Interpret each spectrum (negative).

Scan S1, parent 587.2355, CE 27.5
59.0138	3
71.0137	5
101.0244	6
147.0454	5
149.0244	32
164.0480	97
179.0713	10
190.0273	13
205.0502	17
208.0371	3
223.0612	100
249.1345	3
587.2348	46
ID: Best ion formula, uncertain: C27H39O14-. (p = 0.63).
Peaks:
71.0137 C3H3O2-
101.0244 C4H5O3-
147.0454 C9H7O2-
149.0244 C8H5O3-
164.0480 C9H8O3-•
179.0713 C10H11O3-
190.0273 C10H6O4-•
205.0502 C11H9O4-
223.0612 C11H11O5-
587.2348 C27H39O14- precursor

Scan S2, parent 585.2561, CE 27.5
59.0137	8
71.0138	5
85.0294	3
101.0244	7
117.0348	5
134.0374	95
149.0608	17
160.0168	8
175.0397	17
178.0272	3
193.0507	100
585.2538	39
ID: Best ion formula, uncertain: C28H41O13-. (p = 0.67).
Peaks:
59.0137 C2H3O2-
71.0138 C3H3O2-
101.0244 C4H5O3-
117.0348 C8H5O-
134.0374 C8H6O2-•
149.0608 C9H9O2-
175.0397 C10H7O3-
193.0507 C10H9O4-
585.2538 C28H41O13- precursor

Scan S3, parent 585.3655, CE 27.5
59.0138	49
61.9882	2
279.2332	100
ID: Best ion formula, uncertain: C31H53O10-. (p = 0.83).
Peaks:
59.0138 C2H3O2-
279.2332 C18H31O2-

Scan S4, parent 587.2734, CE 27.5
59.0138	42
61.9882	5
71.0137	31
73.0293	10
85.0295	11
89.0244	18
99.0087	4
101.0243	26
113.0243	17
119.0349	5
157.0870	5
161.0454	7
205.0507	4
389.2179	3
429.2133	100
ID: Small ions: 113.0243 C5H5O3-, 101.0243 C4H5O3-, 89.0244 C3H5O3-, 85.0295 C4H5O2-, 73.0293 C3H5O2-, 71.0137 C3H3O2-, 59.0138 C2H3O2-. Possible markers: 113.0243 (hexuronic acid or hexose fragment), 89.0244 (lactate).

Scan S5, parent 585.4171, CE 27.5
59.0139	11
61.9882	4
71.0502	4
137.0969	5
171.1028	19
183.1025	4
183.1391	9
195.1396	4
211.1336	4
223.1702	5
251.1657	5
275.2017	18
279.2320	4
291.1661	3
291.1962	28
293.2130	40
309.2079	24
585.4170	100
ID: Small ions: 171.1028 C9H15O3-, 71.0502 C4H7O-, 59.0139 C2H3O2-.

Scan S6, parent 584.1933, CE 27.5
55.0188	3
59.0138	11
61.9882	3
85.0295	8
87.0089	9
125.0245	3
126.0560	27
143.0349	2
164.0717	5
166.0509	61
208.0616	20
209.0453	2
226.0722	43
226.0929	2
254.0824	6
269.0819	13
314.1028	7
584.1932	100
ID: Tentative formulas, best first: C33H30NO9- 0.66. If right, neutral C33H31NO9, [M-H]-. If C33H30NO9-: peaks explained: 314.1028 C17H16NO5-, 269.0819 C16H13O4-, 254.0824 C15H12NO3-, 226.0722 C10H12NO5-, 208.0616 C10H10NO4-, 166.0509 C8H8NO3-, 164.0717 C9H10NO2-, 126.0560 C6H8NO2-, 125.0245 C6H5O3-, 87.0089 C3H3O3-, 85.0295 C4H5O2-, 59.0138 C2H3O2-, 55.0188 C3H3O-.

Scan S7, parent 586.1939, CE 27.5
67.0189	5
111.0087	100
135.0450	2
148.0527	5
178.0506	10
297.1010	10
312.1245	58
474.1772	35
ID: Tentative formulas, best first: C29H32NO12- 0.78. If right, neutral C29H33NO12, [M-H]-. If C29H32NO12-: assigned ions: 474.1772 C24H28NO9-, 312.1245 C18H18NO4-, 178.0506 C9H8NO3-, 111.0087 C5H3O3-, 67.0189 C4H3O-.

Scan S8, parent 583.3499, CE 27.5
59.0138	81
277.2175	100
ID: Small ions: 59.0138 C2H3O2-. Tentative formulas, best first: C32H47N4O6- 0.24.

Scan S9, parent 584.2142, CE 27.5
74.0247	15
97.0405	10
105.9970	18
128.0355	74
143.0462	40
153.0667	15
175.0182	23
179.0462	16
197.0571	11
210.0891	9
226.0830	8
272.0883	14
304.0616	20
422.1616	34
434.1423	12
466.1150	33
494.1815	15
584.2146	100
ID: Losses from the precursor: C6H10O5 to 422.1616. Small ions: 143.0462 C5H7N2O3-, 128.0355 C5H6NO3-, 97.0405 C4H5N2O-, 74.0247 C2H4NO2-. Possible markers: 74.0247 (glycinate).

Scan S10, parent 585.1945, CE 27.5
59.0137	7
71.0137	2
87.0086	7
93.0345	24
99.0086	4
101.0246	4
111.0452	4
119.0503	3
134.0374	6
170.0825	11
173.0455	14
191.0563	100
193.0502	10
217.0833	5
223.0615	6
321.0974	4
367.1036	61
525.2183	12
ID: Small ions: 170.0825 C8H12NO3-, 93.0345 C6H5O-, 87.0086 C3H3O3-, 59.0137 C2H3O2-. Possible markers: 93.0345 (phenolate). Tentative formulas, best first: C25H33N2O14- 0.29.

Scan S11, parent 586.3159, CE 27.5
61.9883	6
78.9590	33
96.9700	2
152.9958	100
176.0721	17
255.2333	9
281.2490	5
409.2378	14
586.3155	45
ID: Ion C29H49NO9P-, likely [M-H]- of C29H50NO9P; structure open. Class: Glycerophospholipids. (p = 0.72).
Chance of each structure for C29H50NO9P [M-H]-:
CCCCCC=CCC=CCC=CCCCCC(=O)NCCOP(=O)(O)OCC(COC(=O)CC)OC(=O)CC, p=0.14
CCCCCC=CCC=CCC=CCCCCC(=O)NCCOP(=O)(O)OCC(COC(=O)CCC)OC(C)=O, p=0.07
CCC=CCC=CCC=CCCCCCCCC(=O)NCCOP(=O)(O)OCC(COC(=O)CC)OC(=O)CC, p=0.05
CCCCCC=CCC=CCC=CCCCCC(=O)NCCOP(=O)(O)OCC(COC(C)=O)OC(=O)CCC, p=0.05
something else, p=0.69
Peaks:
78.9590 O3P-
152.9958 C3H6O5P-
176.0721 C10H10NO2-
255.2333 C16H31O2-
281.2490 C18H33O2-
586.3155 C29H49NO9P- precursor

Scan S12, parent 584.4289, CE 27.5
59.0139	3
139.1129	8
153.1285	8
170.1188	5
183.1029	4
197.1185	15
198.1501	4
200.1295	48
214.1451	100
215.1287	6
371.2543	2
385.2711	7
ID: Small ions: 170.1188 C9H16NO2-, 153.1285 C10H17O-, 139.1129 C9H15O-. Tentative formulas, best first: C31H58N3O7- 0.11.

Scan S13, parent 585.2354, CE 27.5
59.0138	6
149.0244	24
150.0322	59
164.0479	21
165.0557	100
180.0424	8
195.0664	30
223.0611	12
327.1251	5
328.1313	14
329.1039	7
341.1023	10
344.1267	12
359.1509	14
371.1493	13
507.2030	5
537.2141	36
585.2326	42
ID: Tentatively COc1cc(C(O)C(CO)Oc2c(OC)cc(C3Oc4c(OC)cc(CCCO)cc4C3CO)cc2OC)ccc1O or a related isomer (C31H38O11, [M-H]-). (p = 0.50).
Chance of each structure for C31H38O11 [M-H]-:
COc1cc(C(O)C(CO)Oc2c(OC)cc(C3Oc4c(OC)cc(CCCO)cc4C3CO)cc2OC)ccc1O, p=0.28
something else, p=0.72
Peaks:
59.0138 C2H3O2-
149.0244 C8H5O3-
150.0322 C8H6O3-•
164.0479 C9H8O3-•
165.0557 C9H9O3-
195.0664 C10H11O4-
223.0611 C11H11O5-
327.1251 C19H19O5-
328.1313 C19H20O5-•
329.1039 C18H17O6-
341.1023 C19H17O6-
344.1267 C19H20O6-•
359.1509 C20H23O6-
371.1493 C21H23O6-
507.2030 C29H31O8- loss of C2H6O3
537.2141 C30H33O9- loss of CH4O2
585.2326 C31H37O11- precursor

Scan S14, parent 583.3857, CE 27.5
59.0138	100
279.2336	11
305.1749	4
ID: Best ion formula, uncertain: C32H55O9-. (p = 0.73).
Peaks:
59.0138 C2H3O2-
279.2336 C18H31O2-
305.1749 C18H25O4-

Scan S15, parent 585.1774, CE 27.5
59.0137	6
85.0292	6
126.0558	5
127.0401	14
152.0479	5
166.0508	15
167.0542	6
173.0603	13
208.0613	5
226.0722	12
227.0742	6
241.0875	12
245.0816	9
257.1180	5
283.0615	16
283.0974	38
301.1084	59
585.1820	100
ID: Tentative formulas, best first: C21H33N2O17- 0.57. If C21H33N2O17-: fragment formulas: 301.1084 C17H17O5-, 283.0974 C17H15O4-, 283.0615 C16H11O5-, 257.1180 C16H17O3-, 245.0816 C14H13O4-, 241.0875 C15H13O3-, 226.0722 C10H12NO5-, 208.0613 C10H10NO4-, 173.0603 C11H9O2-, 166.0508 C8H8NO3-, 127.0401 C6H7O3-, 126.0558 C6H8NO2-, 85.0292 C4H5O2-, 59.0137 C2H3O2-.

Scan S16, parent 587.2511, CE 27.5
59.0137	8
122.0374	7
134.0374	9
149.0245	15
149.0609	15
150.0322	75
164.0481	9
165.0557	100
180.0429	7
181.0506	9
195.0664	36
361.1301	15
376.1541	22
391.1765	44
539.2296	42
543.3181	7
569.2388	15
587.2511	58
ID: Best ion formula, uncertain: C31H39O11-. (p = 0.58).
Peaks:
59.0137 C2H3O2-
149.0245 C8H5O3-
149.0609 C9H9O2-
150.0322 C8H6O3-•
165.0557 C9H9O3-
181.0506 C9H9O4-
195.0664 C10H11O4-
361.1301 C19H21O7-
376.1541 C20H24O7-•
391.1765 C21H27O7-
539.2296 C30H35O9- loss of CH4O2
569.2388 C31H37O10- loss of H2O
587.2511 C31H39O11- precursor

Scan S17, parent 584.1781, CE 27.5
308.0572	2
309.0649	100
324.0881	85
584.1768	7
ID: Best ion formula, uncertain: C29H30NO12-. (p = 0.52).
Peaks:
309.0649 C17H11NO5-•
324.0881 C18H14NO5-
584.1768 C29H30NO12- precursor

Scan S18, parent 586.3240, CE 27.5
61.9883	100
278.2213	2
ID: Unknown.

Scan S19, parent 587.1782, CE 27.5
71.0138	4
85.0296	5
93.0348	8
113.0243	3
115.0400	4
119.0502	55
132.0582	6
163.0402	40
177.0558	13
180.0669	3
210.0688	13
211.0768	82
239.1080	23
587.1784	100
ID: Tentative formulas, best first: C29H31O13- 0.78. If right, neutral C29H32O13, [M-H]-. If C29H31O13-: fragment formulas: 239.1080 C16H15O2-, 211.0768 C14H11O2-, 177.0558 C10H9O3-, 163.0402 C9H7O3-, 119.0502 C8H7O-, 115.0400 C5H7O3-, 93.0348 C6H5O-, 85.0296 C4H5O2-, 71.0138 C3H3O2-.

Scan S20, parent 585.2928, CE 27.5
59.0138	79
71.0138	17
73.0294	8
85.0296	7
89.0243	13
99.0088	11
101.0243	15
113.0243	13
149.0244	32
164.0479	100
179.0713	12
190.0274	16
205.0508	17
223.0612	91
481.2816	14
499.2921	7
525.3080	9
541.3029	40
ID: Losses from the precursor: CO2 to 541.3029. Tentative formulas, best first: C29H45O12- 0.62. If C29H45O12-: assigned ions: 541.3029 C28H45O10-, 499.2921 C26H43O9-, 481.2816 C26H41O8-, 223.0612 C11H11O5-, 205.0508 C11H9O4-, 179.0713 C10H11O3-, 149.0244 C8H5O3-, 113.0243 C5H5O3-, 101.0243 C4H5O3-, 99.0088 C4H3O3-, 89.0243 C3H5O3-, 85.0296 C4H5O2-, 73.0294 C3H5O2-, 71.0138 C3H3O2-, 59.0138 C2H3O2-. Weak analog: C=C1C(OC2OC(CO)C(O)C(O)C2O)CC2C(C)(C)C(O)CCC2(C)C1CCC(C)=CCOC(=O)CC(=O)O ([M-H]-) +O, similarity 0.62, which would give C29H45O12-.

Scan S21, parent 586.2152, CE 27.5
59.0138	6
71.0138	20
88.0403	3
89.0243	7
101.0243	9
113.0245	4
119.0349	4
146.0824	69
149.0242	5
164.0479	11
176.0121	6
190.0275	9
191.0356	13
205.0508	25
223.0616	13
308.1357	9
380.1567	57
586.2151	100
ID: Tentative formulas, best first: C26H36NO14- 0.75. If C26H36NO14-: assigned ions: 380.1567 C15H26NO10-, 308.1357 C12H22NO8-, 223.0616 C11H11O5-, 205.0508 C11H9O4-, 191.0356 C10H7O4-, 149.0242 C8H5O3-, 146.0824 C6H12NO3-, 119.0349 C4H7O4-, 113.0245 C5H5O3-, 101.0243 C4H5O3-, 89.0243 C3H5O3-, 88.0403 C3H6NO2-, 71.0138 C3H3O2-, 59.0138 C2H3O2-.

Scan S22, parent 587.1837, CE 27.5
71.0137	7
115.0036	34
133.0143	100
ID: Best ion formula, uncertain: C22H35O18-. (p = 0.51).
Peaks:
71.0137 C3H3O2-
115.0036 C4H3O4-
133.0143 C4H5O5-

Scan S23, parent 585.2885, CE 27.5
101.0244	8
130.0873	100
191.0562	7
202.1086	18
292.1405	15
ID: Small ions: 130.0873 C6H12NO2-, 101.0244 C4H5O3-. Tentative formulas, best first: C24H45N2O14- 0.24.

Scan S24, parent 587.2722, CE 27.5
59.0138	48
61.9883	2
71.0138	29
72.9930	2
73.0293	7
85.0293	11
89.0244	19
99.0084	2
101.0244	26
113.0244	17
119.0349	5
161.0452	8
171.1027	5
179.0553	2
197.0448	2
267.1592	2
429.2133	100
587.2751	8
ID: Small ions: 171.1027 C9H15O3-, 113.0244 C5H5O3-, 101.0244 C4H5O3-, 89.0244 C3H5O3-, 85.0293 C4H5O2-, 73.0293 C3H5O2-, 71.0138 C3H3O2-, 59.0138 C2H3O2-. Possible markers: 113.0244 (hexuronic acid or hexose fragment), 89.0244 (lactate). Tentative formulas, best first: C29H39N4O9- 0.13.

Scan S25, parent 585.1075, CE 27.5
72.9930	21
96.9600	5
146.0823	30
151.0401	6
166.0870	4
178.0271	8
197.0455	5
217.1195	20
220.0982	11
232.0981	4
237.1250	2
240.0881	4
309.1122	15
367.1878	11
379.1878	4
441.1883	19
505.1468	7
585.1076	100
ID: Small ions: 146.0823 C6H12NO3-, 72.9930 C2HO3-.

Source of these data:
Study organism: Coptis chinensis
Acquired on: Q Exactive
Project: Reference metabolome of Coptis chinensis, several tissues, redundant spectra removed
